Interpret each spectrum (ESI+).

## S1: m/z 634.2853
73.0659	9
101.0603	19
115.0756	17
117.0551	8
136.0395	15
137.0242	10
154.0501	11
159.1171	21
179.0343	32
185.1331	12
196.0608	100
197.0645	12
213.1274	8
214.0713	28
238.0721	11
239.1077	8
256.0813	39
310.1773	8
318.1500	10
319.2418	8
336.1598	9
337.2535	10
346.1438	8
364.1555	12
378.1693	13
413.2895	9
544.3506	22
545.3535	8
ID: Small ions: 159.1171 C12H15+, 117.0551 C5H9O3+, 73.0659 C4H9O+. Formula candidates: C32H44NO12+ 0.17. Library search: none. Eluted at 10.7 min.

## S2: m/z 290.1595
55.0555	10	C4H7+
57.0710	25	C4H9+
69.0710	17	C5H9+
71.0504	10	C4H7O+
73.0658	72	C4H9O+
81.0709	4
85.0656	20	C5H9O+
95.0501	9	C6H7O+
95.0866	10	C7H11+
97.1020	13	C7H13+
101.0605	70	C5H9O2+
105.0705	19	C8H9+
109.0652	16	C7H9O+
109.1020	4
111.0445	11	C6H7O2+
112.0480	6
113.0605	4
115.0758	25	C6H11O2+
121.0292	10	C7H5O2+
129.0550	20	C6H9O3+
130.0587	8
143.0707	100
144.0743	9
157.1225	11	C9H17O2+
185.1177	28	C10H17O3+
187.0769	12	C12H11O2+
191.0525	7
215.0712	7
ID: Ion C13H24NO6+, likely [M+NH4]+ of C13H20O6; structure open. Eluted at 10.7 min.

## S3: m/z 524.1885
86.0610	9	C4H8NO+
89.0607	10	C4H9O2+
90.0558	52	C3H8NO2+
101.0606	9	C5H9O2+
105.0706	9	C8H9+
115.0760	26	C6H11O2+
159.1174	8	C12H15+
172.0971	10	C8H14NO3+
209.1331	15	C16H17+
213.1644	12	C16H21+
215.0680	17	C11H12NaO3+
227.0832	20
227.1436	16	C16H19O+
267.1359	9	C16H20NaO2+
319.2421	30
320.2456	10
323.0887	15	C17H16NaO5+
335.1259	9	C19H20NaO4+
337.2534	50
338.2553	21
360.1048	31	C16H19NNaO7+
385.2746	11
412.2851	9
426.3008	24
427.3036	11
436.1719	11
486.3506	14
524.1891	100	C26H31NNaO9+ precursor
ID: Ion C26H31NNaO9+, likely [M+Na]+ of C26H31NO9; structure open. Another ion of the same compound would help confirm this. Eluted at 10.7 min.

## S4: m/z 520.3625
76.0403	10	C2H6NO2+
89.0605	6
90.0559	16	C3H8NO2+
101.0606	6	C5H9O2+
105.0705	11	C8H9+
107.0497	8	C7H7O+
115.0758	20	C6H11O2+
130.0868	6	C6H12NO2+
209.1330	8	C16H17+
213.1640	9	C16H21+
227.1431	8	C16H19O+
319.2426	21
335.2372	9
337.2529	63
338.2560	12
355.2635	31	C24H35O2+
356.2665	8
366.2790	11	C22H38O4+•
384.2901	8	C25H38NO2+
412.2847	30	C23H40O6+•
413.2880	10
426.3004	15	C27H40NO3+ (C3H10O3 lost)
430.2958	16	C26H40NO4+ (C4H10O2 lost)
484.3423	100	C30H46NO4+ (2 H2O lost)
485.3456	38
486.3497	5
502.3533	22	C30H48NO5+ (H2O lost)
503.3566	8
ID: Ion C30H50NO6+, likely [M+H]+ of C30H49NO6; structure open. Eluted at 10.7 min.

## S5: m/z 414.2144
73.0295	4	C3H5O2+
73.0658	5	C4H9O+
81.0708	5	C6H9+
85.0293	4	C4H5O2+
89.0606	8
101.0605	6	C5H9O2+
105.0706	14	C8H9+
109.0654	6	C7H9O+
115.0757	15	C6H11O2+
143.0705	5
151.0391	5
157.1012	7	C12H13+
159.1169	5	C12H15+
170.0451	9	C8H7N2NaO+•
179.1072	9	C11H15O2+
183.1178	5	C14H15+
185.1329	11	C14H17+
211.1122	6	C15H15O+
213.1278	27	C15H17O+
239.1067	37
240.1106	6
241.1231	7	C16H17O2+
318.1497	4
336.1593	6
338.1762	5	C22H23N2Na+•
364.1553	5
366.1704	7
414.2156	100	C24H29N3NaO2+ precursor
ID: Tentative composition C24H29N3NaO2+. Eluted at 10.7 min.

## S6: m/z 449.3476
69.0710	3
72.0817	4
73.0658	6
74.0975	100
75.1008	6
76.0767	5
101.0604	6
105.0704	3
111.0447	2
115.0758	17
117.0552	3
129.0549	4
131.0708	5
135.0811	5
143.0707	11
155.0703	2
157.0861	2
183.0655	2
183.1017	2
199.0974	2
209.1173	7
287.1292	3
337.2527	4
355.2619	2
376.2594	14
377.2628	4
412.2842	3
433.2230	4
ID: Small ions: 101.0604 C5H9O2+, 74.0975 C4H12N+, 73.0658 C4H9O+. Formula candidates: C25H45N4O3+ 0.18. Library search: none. Eluted at 10.8 min.

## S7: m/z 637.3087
73.0294	2	C3H5O2+
89.0606	2
101.0607	3	C5H9O2+
115.0758	7	C6H11O2+
117.0551	5	C5H9O3+
132.0660	4	C5H10NO3+
196.0611	2	C9H10NO4+
209.1331	2	C16H17+
218.0430	3	C9H9NNaO4+
227.1431	2	C16H19O+
319.2426	5
335.2377	2
337.2531	14
353.2480	2
358.1620	6	C18H25NNaO5+
359.1686	2	C15H28NaO8+
376.1728	3	C18H27NNaO6+
402.1886	4	C20H29NNaO6+
412.2838	4
466.3310	5
468.3115	6
484.3410	4	C30H46NO4+
486.3221	4
526.3519	3
537.2576	21	C28H38N2NaO7+
538.2600	7
565.2540	4
637.3094	100	C33H46N2NaO9+ precursor
ID: Ion C33H46N2NaO9+, likely [M+Na]+ of C33H46N2O9; structure open. This scan alone may not settle the call. Eluted at 10.8 min.

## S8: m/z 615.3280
73.0657	1
101.0603	1
114.0914	1
115.0758	1
134.0969	100	C9H12N+
135.1003	9
143.0706	1
234.1489	16	C14H20NO2+
235.1520	2
240.2702	2
262.1438	15	C15H20NO3+
263.1465	2
337.2512	2
338.2555	1
412.2851	1
427.3225	1
470.2869	2
527.2956	4
528.3028	1
529.3140	3
ID: Ion C33H47N2O9+, likely [M+H]+ of C33H46N2O9; structure open. Another ion of the same compound would help confirm this. Eluted at 10.8 min.

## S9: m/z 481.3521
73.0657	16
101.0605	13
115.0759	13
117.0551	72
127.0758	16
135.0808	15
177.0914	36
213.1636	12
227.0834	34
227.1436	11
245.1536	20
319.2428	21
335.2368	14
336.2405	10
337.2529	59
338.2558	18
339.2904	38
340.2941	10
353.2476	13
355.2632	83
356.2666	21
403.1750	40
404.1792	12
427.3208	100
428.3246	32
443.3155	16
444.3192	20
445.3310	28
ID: Ion C28H49O6+, likely [M+H]+ of C28H48O6; structure open. Eluted at 10.8 min.

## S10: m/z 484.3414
69.0709	31	C5H9+
73.0658	12	C4H9O+
105.0707	9	C8H9+
107.0497	15	C7H7O+
115.0758	45	C6H11O2+
117.0550	11	C5H9O3+
135.0810	24	C9H11O+
151.0393	16	C8H7O3+
185.1330	13	C14H17+
209.1170	15	C12H17O3+
213.1282	16	C15H17O+
221.1172	24	C13H17O3+
227.0835	100
228.0862	16
229.0805	36
239.1068	12	C16H15O2+
263.1068	9	C18H15O2+
265.1219	9	C18H17O2+
318.1495	11
337.2527	34	C24H33O+
338.2565	11
346.1437	9
355.2632	20	C24H35O2+
356.2664	11
378.1711	8
412.2848	18	C26H38NO3+ (C4H8O lost)
428.3243	10
484.3424	55	C30H46NO4+ precursor
ID: Tentative composition C30H46NO4+. Another ion of the same compound would help confirm this. Eluted at 10.8 min.

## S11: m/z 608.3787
76.0403	22	C2H6NO2+
90.0922	29	C4H12NO+
101.0605	11	C5H9O2+
114.0553	12	C5H8NO2+
115.0758	12	C6H11O2+
117.0550	10	C5H9O3+
130.0867	32	C6H12NO2+
158.0812	13	C7H12NO3+
209.1349	14
213.1642	12	C16H21+
227.1430	29	C16H19O+
319.2423	42	C24H31+
320.2454	15
335.2374	32
336.2408	17	C16H34NO6+
337.2527	100	C24H33O+
338.2555	28
366.2783	11
394.2744	10
412.2845	30	C26H38NO3+
466.3313	80	C30H44NO3+
467.3343	31
484.3424	39	C30H46NO4+
485.3435	14
554.3472	29
555.3516	11
572.3587	13	C33H50NO7+ (2 H2O lost)
590.3715	11	C33H52NO8+ (H2O lost)
ID: Ion C33H54NO9+, likely [M+H]+ of C33H53NO9; structure open. Eluted at 10.8 min.

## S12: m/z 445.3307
73.0659	34	C4H9O+
81.0708	16	C6H9+
89.0605	17
100.1129	24
101.0604	35	C5H9O2+
105.0704	17	C8H9+
107.0862	15	C8H11+
115.0759	65	C6H11O2+
121.1017	15	C9H13+
127.0758	33	C7H11O2+
135.0810	35	C9H11O+
145.1015	15	C11H13+
159.1168	19	C12H15+
209.1330	16	C16H17+
213.1644	32	C16H21+
227.1433	21	C16H19O+
227.1791	18	C17H23+
245.1537	23	C16H21O2+
319.2429	39
337.2527	72
338.2552	21
355.2632	100	C24H35O2+ (C4H10O2 lost)
356.2672	33
376.2592	16
427.3206	58	C28H43O3+ (H2O lost)
428.3261	21
431.1706	21
445.3320	83	C28H45O4+ precursor
ID: Tentative composition C28H45O4+. Eluted at 10.8 min.
Ranked candidates for C28H48O6 [M+H-2H2O]+: CCC(O)COC(=O)CCC(C)C1CCC2C3C(O)CC4CC(O)CCC4(C)C3CC(O)C12C, p=7%; CC(O)C(C)OC(=O)CCC(C)C1CCC2C3C(O)CC4CC(O)CCC4(C)C3CC(O)C12C, p=7%; CCC(CO)OC(=O)CCC(C)C1CCC2C3C(O)CC4CC(O)CCC4(C)C3CC(O)C12C, p=5%; other, p=81%

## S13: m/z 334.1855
55.0554	3
57.0710	3
69.0709	23	C5H9+
71.0503	4	C4H7O+
71.0866	5	C5H11+
73.0658	14	C4H9O+
87.0448	4	C4H7O2+
87.0814	4	C5H11O+
97.1020	4	C7H13+
101.0241	3
101.0604	14	C5H9O2+
105.0708	5	C8H9+
113.0602	2
115.0758	100	C6H11O2+
116.0793	7
117.0552	3
129.0554	6	C6H9O3+
129.0916	8	C7H13O2+
131.0710	3
134.0967	4
143.0707	28
143.1071	4
144.0742	2
149.0237	3
157.0861	25	C8H13O3+
171.1019	12	C9H15O3+
201.1485	3
216.1055	4
ID: Ion C15H28NO7+, likely [M+NH4]+ of C15H24O7; structure open. Eluted at 10.8 min.

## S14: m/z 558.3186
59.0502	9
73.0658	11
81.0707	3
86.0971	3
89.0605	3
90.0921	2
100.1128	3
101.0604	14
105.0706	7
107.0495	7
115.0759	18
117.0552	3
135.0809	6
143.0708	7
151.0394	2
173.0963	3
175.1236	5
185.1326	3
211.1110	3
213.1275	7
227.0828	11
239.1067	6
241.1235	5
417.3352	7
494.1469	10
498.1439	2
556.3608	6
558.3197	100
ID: Small ions: 117.0552 C5H9O3+, 105.0706 C8H9+, 101.0604 C5H9O2+, 100.1128 C6H14N+, 90.0921 C4H12NO+, 89.0605 C4H9O2+, 86.0971 C5H12N+, 81.0707 C6H9+, 73.0658 C4H9O+, 59.0502 C3H7O+. Possible markers: 89.0605 (polyethylene glycol unit). Formula candidates: C28H49NO8P+ 0.26. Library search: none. Eluted at 10.8 min.

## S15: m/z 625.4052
76.0402	8	C2H6NO2+
114.0554	6	C5H8NO2+
130.0868	23	C6H12NO2+
209.1326	8	C16H17+
213.1643	5	C16H21+
227.1431	9	C16H19O+
319.2420	22	C24H31+
320.2466	6
335.2378	10	C24H31O+
337.2526	56	C24H33O+
338.2557	17
366.2805	6
394.2735	10	C23H38O5+•
412.2848	24	C23H40O6+•
413.2879	5
466.3318	100	C30H44NO3+
467.3348	36
468.3391	5
484.3421	43	C30H46NO4+
485.3451	15
502.3524	19
503.3568	6
554.3477	55	C33H48NO6+ (H9NO3 lost)
555.3509	21
572.3571	26	C33H50NO7+ (2 H2O + NH3 lost)
573.3597	11
590.3687	45	C33H52NO8+ (H2O + NH3 lost)
591.3723	18
ID: Ion C33H57N2O9+, likely [M+NH4]+ of C33H53NO9; structure open. Eluted at 10.8 min.

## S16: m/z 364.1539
73.0658	29	C4H9O+
97.1021	13	C7H13+
101.0604	16	C5H9O2+
105.0706	28	C8H9+
115.0757	100	C6H11O2+
116.0793	9
117.0552	13	C5H9O3+
122.0241	36	C6H4NO2+
133.0653	11	C9H9O+
133.1021	12	C10H13+
143.0707	58
143.1068	21	C8H15O2+
145.0861	10	C7H13O3+
147.0808	10	C10H11O+
157.1017	10	C12H13+
159.0656	10	C7H11O4+
160.0883	96	C11H12O+•
161.0923	14
171.1021	12	C9H15O3+
187.0961	10	C9H15O4+
211.1114	9	C15H15O+
213.1274	14	C15H17O+
239.1067	9	C16H15O2+
253.1231	12	C17H17O2+
281.1172	95	C18H17O3+ (C4H5NO lost)
282.1207	20
299.1285	41	C18H19O4+ (C4H3N lost)
364.1532	22	C22H22NO4+ precursor
ID: Ion formula C22H22NO4+; adduct and structure open. This scan alone may not settle the call. Eluted at 10.8 min.

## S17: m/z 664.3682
76.0403	17	C2H6NO2+
101.0603	8	C5H9O2+
107.0861	3
115.0757	15	C6H11O2+
117.0553	5	C5H9O3+
129.0552	10	C6H9O3+
158.0813	21	C7H12NO3+
159.1173	7	C12H15+
185.1333	3
196.0616	6	C9H10NO4+
199.1477	9
209.1329	34	C16H17+
211.1483	6	C16H19+
213.1277	7	C15H17O+
213.1640	8	C16H21+
225.1640	3
227.1432	36	C16H19O+
227.1794	8
228.1464	7
229.1581	3
319.2423	53
320.2458	15
335.2369	8
337.2527	100
338.2564	30
412.2845	81
413.2885	26
645.2925	6
ID: Tentative composition C33H55NNaO11+. Another ion of the same compound would help confirm this. Eluted at 10.8 min.

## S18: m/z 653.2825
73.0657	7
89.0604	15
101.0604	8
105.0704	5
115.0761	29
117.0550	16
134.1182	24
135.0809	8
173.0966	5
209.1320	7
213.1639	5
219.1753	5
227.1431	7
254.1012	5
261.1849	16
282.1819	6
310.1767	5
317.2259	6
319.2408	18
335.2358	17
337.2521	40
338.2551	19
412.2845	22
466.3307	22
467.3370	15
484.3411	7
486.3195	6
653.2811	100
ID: Small ions: 134.1182 C6H16NO2+, 117.0550 C5H9O3+, 105.0704 C8H9+, 101.0604 C5H9O2+, 89.0604 C4H9O2+, 73.0657 C4H9O+. Possible markers: 89.0604 (polyethylene glycol unit). No confident formula. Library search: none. Eluted at 10.9 min.

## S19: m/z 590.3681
76.0404	20	C2H6NO2+
101.0604	16	C5H9O2+
114.0554	23	C5H8NO2+
130.0868	47	C6H12NO2+
136.0398	19	C7H6NO2+
159.1170	17	C12H15+
209.1330	20	C16H17+
213.1640	17	C16H21+
227.1431	26	C16H19O+
293.2269	19	C22H29+
319.2424	57	C24H31+
335.2370	19	C24H31O+
337.2526	100	C24H33O+
338.2560	32
355.2625	17	C24H35O2+
394.2728	23	C23H38O5+•
412.2844	42	C26H38NO3+
466.3329	77	C30H44NO3+
467.3357	34
484.3430	60	C30H46NO4+
485.3471	17
502.3524	55
503.3558	19
528.3271	20
554.3455	21
572.3589	32	C33H50NO7+ (H2O lost)
588.3458	17
590.3696	42	C33H52NO8+ precursor
ID: Ion C33H52NO8+, likely [M+H]+ of C33H51NO8; structure open. Eluted at 10.9 min.
Ranked candidates for C33H51NO8 [M+H]+: CC(CCC(=O)NCC(=O)O)C1CCC2C3C(=O)CC4CC(OC(=O)CCCCCC(=O)O)CCC4(C)C3CCC12C (in silico), p=10%; other, p=90%

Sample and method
Organism: Fusarium fujikuroi
Instrument: Q Exactive
Study design: Fusarium fujikuroi was grown in high- or low-nitrogen ICI medium, with or without conditioned medium from Ralstonia solanacearum GMI1000 or its ralsolamycin-deficient ΔrmyA mutant. The study asks how the bacterial lipopeptide ralsolamycin changes fungal secondary metabolite production.
Run details: medium: high-nitrogen ICI medium (60 mM NH4NO3); material: culture extract; treatment: conditioned medium of R. solanacearum ΔrmyA mutant (no ralsolamycin)
Study: Fusarium
Accession: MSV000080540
